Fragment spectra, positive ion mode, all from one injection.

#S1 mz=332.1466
peak 105.0358 / 0.31 | peak 149.0597 / 1.00 C9H9O2+ (C9H13NO3 lost) | peak 150.0682 / 0.12 | peak 163.0220 / 0.10 | peak 209.1189 / 0.09 C12H17O3+ (C6H5NO2 lost) |
peak 231.0782 / 0.08 C17H11O+ (CH11NO4 lost) | peak 259.1034 / 0.06 | peak 283.0990 / 0.11 C17H15O4+ (CH7NO lost) | peak 315.1189 / 0.15 C18H19O5+ (NH3 lost)
Annotation: Likely Diethylene glycol dibenzoate, O=C(OCCOCCOC(=O)c1ccccc1)c1ccccc1 or a close isomer (C18H18O5, [M+NH4]+). Class: Benzene and substituted derivatives. Confidence 0.76. tR 1.5 min.
Chance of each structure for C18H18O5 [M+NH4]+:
- Diethylene glycol dibenzoate, O=C(OCCOCCOC(=O)c1ccccc1)c1ccccc1 0.42
- none of these 0.58

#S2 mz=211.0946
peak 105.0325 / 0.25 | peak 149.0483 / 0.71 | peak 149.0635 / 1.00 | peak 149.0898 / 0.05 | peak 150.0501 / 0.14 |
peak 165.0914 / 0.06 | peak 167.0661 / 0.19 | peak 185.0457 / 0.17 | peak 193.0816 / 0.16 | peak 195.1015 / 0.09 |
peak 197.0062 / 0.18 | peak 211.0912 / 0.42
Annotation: The ion is C11H15O4+. This scan alone may not settle the call. Some main peaks are unassigned, so the spectrum may be mixed. tR 1.5 min.

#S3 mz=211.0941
peak 105.0373 / 0.13 | peak 109.0684 / 0.11 | peak 123.0477 / 0.13 | peak 123.0994 / 0.15 | peak 131.0851 / 0.10 C10H11+ (CH4O4 lost) |
peak 149.0012 / 0.06 | peak 149.0246 / 0.23 C8H5O3+ (C3H10O lost) | peak 149.0593 / 1.00 C9H9O2+ (*CCOC(=O)c1ccccc1) | peak 149.9954 / 0.04 | peak 150.0677 / 0.07 |
peak 163.0195 / 0.13 | peak 167.0688 / 0.22 C9H11O3+ (C2H4O lost) | peak 179.0060 / 0.08 | peak 209.1342 / 0.15
Annotation: Likely 2-(2-Hydroxyethoxy)ethyl benzoate, O=C(OCCOCCO)c1ccccc1 (C11H14O4, [M+H]+). Class: Benzene and substituted derivatives. This scan alone may not settle the call. Confidence 0.70. tR 1.6 min.
Chance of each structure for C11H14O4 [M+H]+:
- 2-(2-Hydroxyethoxy)ethyl benzoate, O=C(OCCOCCO)c1ccccc1 0.70
- none of these 0.30

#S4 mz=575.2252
peak 233.0789 / 0.20 | peak 234.0750 / 0.10 | peak 235.0146 / 0.09 | peak 261.0818 / 0.33 | peak 261.1140 / 0.43 C15H17O4+ |
peak 317.1067 / 0.10 | peak 323.2498 / 0.10 | peak 337.1023 / 0.96 C18H18NaO5+ | peak 338.1078 / 0.15 | peak 365.0648 / 0.18 |
peak 365.1378 / 1.00 | peak 366.1342 / 0.32 | peak 383.0821 / 0.11 | peak 434.0654 / 0.10
Annotation: Likely formula C31H36O9 ([M+Na]+, ion C31H36NaO9+). This scan alone may not settle the call. Confidence 0.74. tR 1.6 min.

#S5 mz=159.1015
peak 83.0459 / 0.16 | peak 97.0621 / 0.25 | peak 99.0799 / 0.14 C6H11O+ (C2H4O2 lost) | peak 113.0991 / 0.08 | peak 136.9517 / 0.11 |
peak 141.0900 / 1.00 C8H13O2+ (H2O lost)
Annotation: Likely formula C8H14O3 ([M+H]+, ion C8H15O3+). This scan alone may not settle the call. Confidence 0.92. tR 1.6 min.

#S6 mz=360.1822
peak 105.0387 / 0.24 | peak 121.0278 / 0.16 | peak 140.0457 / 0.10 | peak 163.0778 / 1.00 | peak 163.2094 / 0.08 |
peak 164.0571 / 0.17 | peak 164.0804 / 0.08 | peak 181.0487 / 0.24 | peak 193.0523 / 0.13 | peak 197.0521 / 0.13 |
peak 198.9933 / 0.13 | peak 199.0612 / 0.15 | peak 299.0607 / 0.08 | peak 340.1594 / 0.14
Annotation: Ion formula probably C20H26NO5+. This scan alone may not settle the call. Some main peaks are unassigned, so the spectrum may be mixed. tR 1.6 min.

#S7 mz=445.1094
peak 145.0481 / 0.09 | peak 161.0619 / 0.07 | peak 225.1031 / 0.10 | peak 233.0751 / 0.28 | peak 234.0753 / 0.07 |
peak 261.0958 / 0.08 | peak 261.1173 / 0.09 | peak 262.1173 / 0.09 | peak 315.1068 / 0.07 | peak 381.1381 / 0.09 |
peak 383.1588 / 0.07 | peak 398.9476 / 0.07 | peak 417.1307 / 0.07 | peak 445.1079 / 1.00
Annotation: Ion formula probably C20H22NaO10+. Another ion of the same compound would help confirm this. tR 1.7 min.

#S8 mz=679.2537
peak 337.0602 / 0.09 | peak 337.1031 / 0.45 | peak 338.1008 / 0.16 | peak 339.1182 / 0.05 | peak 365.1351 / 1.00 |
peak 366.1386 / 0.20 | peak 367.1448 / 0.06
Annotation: Ranked ion formulas (unconfirmed): C28H43N2O17+ (97% of fragment height). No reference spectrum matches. tR 1.7 min.

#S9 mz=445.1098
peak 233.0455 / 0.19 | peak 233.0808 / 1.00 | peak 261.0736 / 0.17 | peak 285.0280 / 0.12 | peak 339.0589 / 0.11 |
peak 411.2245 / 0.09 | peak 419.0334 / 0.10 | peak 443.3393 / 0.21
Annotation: Ranked ion formulas (unconfirmed): C17H21N2O12+ (70% of fragment height). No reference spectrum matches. tR 1.7 min.

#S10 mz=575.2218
peak 154.0492 / 0.12 | peak 216.0633 / 0.09 | peak 233.0780 / 0.24 | peak 243.0277 / 0.11 | peak 247.0647 / 0.09 |
peak 261.0769 / 0.10 C14H13O5+ | peak 261.1068 / 0.29 C13H18NaO4+ | peak 297.1275 / 0.11 | peak 337.1009 / 0.46 C18H18NaO5+ | peak 338.1021 / 0.12 |
peak 357.2364 / 0.09 | peak 365.1345 / 1.00 | peak 366.1327 / 0.29 | peak 446.0819 / 0.13
Annotation: Likely formula C31H36O9 ([M+Na]+, ion C31H36NaO9+). Confidence 0.76. tR 1.7 min.

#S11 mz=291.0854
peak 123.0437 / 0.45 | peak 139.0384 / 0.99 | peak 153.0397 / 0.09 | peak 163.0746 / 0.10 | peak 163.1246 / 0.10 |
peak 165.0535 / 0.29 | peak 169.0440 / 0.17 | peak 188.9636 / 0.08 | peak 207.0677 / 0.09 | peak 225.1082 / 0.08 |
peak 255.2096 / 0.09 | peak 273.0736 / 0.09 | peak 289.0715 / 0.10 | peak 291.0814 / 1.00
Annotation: Formula: undetermined. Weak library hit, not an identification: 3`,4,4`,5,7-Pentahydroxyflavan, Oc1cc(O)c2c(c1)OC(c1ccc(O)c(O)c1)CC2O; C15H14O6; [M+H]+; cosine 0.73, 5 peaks. tR 1.7 min.

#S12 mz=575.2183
peak 139.1050 / 0.08 | peak 233.0747 / 0.14 | peak 234.0738 / 0.13 | peak 261.0605 / 0.09 | peak 261.1122 / 0.43 |
peak 337.1028 / 0.78 C18H18NaO5+ | peak 338.0739 / 0.12 | peak 338.1027 / 0.21 | peak 351.1213 / 0.11 | peak 365.0149 / 0.16 |
peak 365.0601 / 0.11 C18H14NaO7+ | peak 365.1338 / 1.00 | peak 366.1409 / 0.36 | peak 547.9266 / 0.08
Annotation: Likely formula C31H36O9 ([M+Na]+, ion C31H36NaO9+). Confidence 0.76. tR 1.8 min.

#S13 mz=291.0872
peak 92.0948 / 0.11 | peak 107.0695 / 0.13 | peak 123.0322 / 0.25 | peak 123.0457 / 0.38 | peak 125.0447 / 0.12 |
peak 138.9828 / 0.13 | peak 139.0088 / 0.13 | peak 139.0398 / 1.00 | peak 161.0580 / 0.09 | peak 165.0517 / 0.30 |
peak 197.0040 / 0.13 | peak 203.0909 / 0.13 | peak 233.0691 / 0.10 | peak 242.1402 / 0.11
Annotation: Likely formula C15H14O6 ([M+H]+, ion C15H15O6+). tR 1.8 min.

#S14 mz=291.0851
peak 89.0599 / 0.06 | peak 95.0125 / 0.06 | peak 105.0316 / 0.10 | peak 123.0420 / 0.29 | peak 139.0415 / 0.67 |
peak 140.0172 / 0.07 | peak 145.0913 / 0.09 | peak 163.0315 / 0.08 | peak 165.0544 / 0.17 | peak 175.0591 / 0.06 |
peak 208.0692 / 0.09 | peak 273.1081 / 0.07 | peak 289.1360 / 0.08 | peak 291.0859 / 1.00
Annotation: Likely formula C15H14O6 ([M+H]+, ion C15H15O6+). tR 1.8 min.

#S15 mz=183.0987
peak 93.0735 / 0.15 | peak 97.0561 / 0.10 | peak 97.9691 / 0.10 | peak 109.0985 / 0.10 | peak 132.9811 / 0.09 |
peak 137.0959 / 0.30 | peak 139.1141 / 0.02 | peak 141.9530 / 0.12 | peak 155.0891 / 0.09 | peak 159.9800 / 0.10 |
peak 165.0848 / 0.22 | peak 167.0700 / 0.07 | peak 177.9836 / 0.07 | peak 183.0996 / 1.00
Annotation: Ion formula probably C10H15O3+. This scan alone may not settle the call. tR 1.8 min.

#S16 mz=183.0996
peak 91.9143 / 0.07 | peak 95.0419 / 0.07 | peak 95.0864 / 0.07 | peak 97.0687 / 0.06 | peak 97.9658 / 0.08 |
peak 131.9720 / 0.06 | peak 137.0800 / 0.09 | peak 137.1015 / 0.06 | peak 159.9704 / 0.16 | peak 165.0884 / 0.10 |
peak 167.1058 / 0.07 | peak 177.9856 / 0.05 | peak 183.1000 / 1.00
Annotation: Ion formula probably C10H15O3+. This scan alone may not settle the call. tR 1.8 min.

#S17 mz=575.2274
peak 233.0745 / 0.09 | peak 251.0763 / 0.08 | peak 261.1069 / 0.27 C13H18NaO4+ | peak 262.1049 / 0.07 | peak 263.0948 / 0.08 |
peak 289.0687 / 0.06 | peak 337.1041 / 0.38 | peak 338.1096 / 0.17 | peak 365.1342 / 1.00 | peak 366.1238 / 0.11 |
peak 366.1459 / 0.08 | peak 369.0714 / 0.06 C21H14NaO5+ | peak 433.0132 / 0.06 | peak 445.0996 / 0.11
Annotation: Likely formula C31H36O9 ([M+Na]+, ion C31H36NaO9+). Confidence 0.74. tR 1.8 min.

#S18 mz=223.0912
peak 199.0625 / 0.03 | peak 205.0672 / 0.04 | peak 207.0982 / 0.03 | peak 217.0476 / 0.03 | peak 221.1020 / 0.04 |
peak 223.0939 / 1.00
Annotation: Ion formula probably C10H16NaO4+. This scan alone may not settle the call. tR 1.8 min.

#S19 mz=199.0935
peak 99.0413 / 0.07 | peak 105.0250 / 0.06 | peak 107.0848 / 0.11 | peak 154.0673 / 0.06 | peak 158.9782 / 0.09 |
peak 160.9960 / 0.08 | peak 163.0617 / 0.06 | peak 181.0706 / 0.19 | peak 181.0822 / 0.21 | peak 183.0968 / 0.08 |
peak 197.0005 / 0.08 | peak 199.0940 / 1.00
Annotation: Ion formula probably C10H15O4+. This scan alone may not settle the call. tR 1.8 min.

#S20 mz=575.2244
peak 139.0309 / 0.13 | peak 164.0525 / 0.12 | peak 226.0765 / 0.15 | peak 261.0789 / 0.23 | peak 261.1116 / 0.27 |
peak 311.0665 / 0.11 | peak 337.1088 / 1.00 C20H17O5+ | peak 338.0675 / 0.12 | peak 338.1083 / 0.29 | peak 365.1328 / 0.88 C20H22NaO5+ |
peak 366.0800 / 0.12 | peak 366.1234 / 0.35 | peak 445.1176 / 0.17 | peak 446.1070 / 0.18
Annotation: Likely formula C31H36O9 ([M+Na]+, ion C31H36NaO9+). This scan alone may not settle the call. Confidence 0.74. tR 1.8 min.

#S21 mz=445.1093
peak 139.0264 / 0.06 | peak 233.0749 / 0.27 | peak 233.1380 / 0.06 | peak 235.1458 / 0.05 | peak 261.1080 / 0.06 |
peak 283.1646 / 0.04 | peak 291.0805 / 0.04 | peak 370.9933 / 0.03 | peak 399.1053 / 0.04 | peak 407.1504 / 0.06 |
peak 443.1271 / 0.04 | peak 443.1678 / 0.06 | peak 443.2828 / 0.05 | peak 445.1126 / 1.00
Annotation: The ion is C20H22NaO10+. Another ion of the same compound would help confirm this. tR 2.0 min.

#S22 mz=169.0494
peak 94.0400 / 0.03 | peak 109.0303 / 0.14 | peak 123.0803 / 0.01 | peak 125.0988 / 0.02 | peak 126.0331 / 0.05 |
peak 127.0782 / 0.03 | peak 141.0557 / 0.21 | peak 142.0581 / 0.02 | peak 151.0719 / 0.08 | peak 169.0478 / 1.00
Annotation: [M+H]+ of C8H8O4; best candidate, uncertain: 2,6-Dimethoxyquinone, COC1=CC(=O)C=C(OC)C1=O. tR 2.0 min.

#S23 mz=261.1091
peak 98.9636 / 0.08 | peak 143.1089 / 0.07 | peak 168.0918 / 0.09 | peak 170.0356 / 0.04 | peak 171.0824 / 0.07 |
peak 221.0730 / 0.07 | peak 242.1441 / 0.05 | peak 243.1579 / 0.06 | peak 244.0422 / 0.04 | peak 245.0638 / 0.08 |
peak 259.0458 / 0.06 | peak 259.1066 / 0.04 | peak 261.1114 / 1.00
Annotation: Ion formula probably C13H18NaO4+. Another ion of the same compound would help confirm this. tR 2.0 min.

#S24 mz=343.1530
peak 105.0347 / 0.09 C7H5O+ | peak 163.0425 / 0.06 | peak 163.0735 / 1.00 C10H11O2+ (C10H12O3 lost) | peak 163.1304 / 0.05 | peak 164.0761 / 0.14 |
peak 165.0736 / 0.04 | peak 169.0456 / 0.05 | peak 171.1010 / 0.04 C9H15O3+ (C11H8O2 lost) | peak 181.0437 / 0.15 | peak 191.1790 / 0.04 |
peak 225.0444 / 0.04 | peak 241.1255 / 0.05 | peak 327.0777 / 0.04 | peak 341.0500 / 0.04
Annotation: [M+H]+ of C20H22O5; best candidate, uncertain: Di(propylene glycol) dibenzoate, CC(COCC(C)OC(=O)c1ccccc1)OC(=O)c1ccccc1. This scan alone may not settle the call. Confidence 0.59. tR 2.0 min.
Chance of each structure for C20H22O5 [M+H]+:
- Di(propylene glycol) dibenzoate, CC(COCC(C)OC(=O)c1ccccc1)OC(=O)c1ccccc1 0.59
- 3-(3-benzoyloxypropoxy)propyl benzoate, O=C(OCCCOCCCOC(=O)c1ccccc1)c1ccccc1 0.06
- 2-(2-benzoyloxypropoxy)propyl benzoate, CC(COC(=O)c1ccccc1)OCC(C)OC(=O)c1ccccc1 0.05
- none of these 0.30

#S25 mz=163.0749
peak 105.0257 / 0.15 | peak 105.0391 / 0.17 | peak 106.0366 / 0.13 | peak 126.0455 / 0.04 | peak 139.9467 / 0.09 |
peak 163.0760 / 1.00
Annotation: The ion is C10H11O2+. This scan alone may not settle the call. tR 2.0 min.

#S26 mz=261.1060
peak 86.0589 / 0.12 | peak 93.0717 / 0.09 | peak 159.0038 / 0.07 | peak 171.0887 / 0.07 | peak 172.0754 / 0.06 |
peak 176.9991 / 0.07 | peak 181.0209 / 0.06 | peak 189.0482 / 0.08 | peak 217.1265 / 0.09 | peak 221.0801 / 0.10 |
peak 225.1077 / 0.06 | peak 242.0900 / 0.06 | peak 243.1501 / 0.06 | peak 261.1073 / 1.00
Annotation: Ion formula probably C13H18NaO4+. Another ion of the same compound would help confirm this. tR 2.1 min.

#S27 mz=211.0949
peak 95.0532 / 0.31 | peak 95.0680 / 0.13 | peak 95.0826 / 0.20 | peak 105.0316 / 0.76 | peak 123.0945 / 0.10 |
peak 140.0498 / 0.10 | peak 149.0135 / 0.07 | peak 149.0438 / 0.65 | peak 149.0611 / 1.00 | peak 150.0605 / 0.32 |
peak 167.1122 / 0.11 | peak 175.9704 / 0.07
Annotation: The ion is C11H15O4+. This scan alone may not settle the call. tR 2.1 min.

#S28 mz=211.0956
peak 105.0365 / 0.59 | peak 107.0379 / 0.12 | peak 123.0877 / 0.08 | peak 149.0218 / 0.07 C8H5O3+ (C3H10O lost) | peak 149.0606 / 1.00 C9H9O2+ (*CCOC(=O)c1ccccc1) |
peak 149.1884 / 0.04 | peak 193.1219 / 0.10 | peak 195.1422 / 0.09 | peak 211.0956 / 0.31 C11H15O4+ precursor
Annotation: Likely 2-(2-Hydroxyethoxy)ethyl benzoate, O=C(OCCOCCO)c1ccccc1 (C11H14O4, [M+H]+). Class: Benzene and substituted derivatives. This scan alone may not settle the call. Confidence 0.77. tR 2.1 min.
Chance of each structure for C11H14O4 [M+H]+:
- 2-(2-Hydroxyethoxy)ethyl benzoate, O=C(OCCOCCO)c1ccccc1 0.77
- none of these 0.23

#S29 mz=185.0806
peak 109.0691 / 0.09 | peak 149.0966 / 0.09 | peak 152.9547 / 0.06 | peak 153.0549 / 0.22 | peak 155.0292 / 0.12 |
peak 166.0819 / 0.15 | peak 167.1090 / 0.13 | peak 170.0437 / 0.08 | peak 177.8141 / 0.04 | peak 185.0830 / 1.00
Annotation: The ion is C9H13O4+. This scan alone may not settle the call. tR 2.1 min.

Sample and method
Source given for the study: environmental samples
Mass spectrometer: maXis
Treatment: cadaver decomposition
Setting: temperate forest facility
Method: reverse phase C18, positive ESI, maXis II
Material: soil swab near human cadaver
Dataset: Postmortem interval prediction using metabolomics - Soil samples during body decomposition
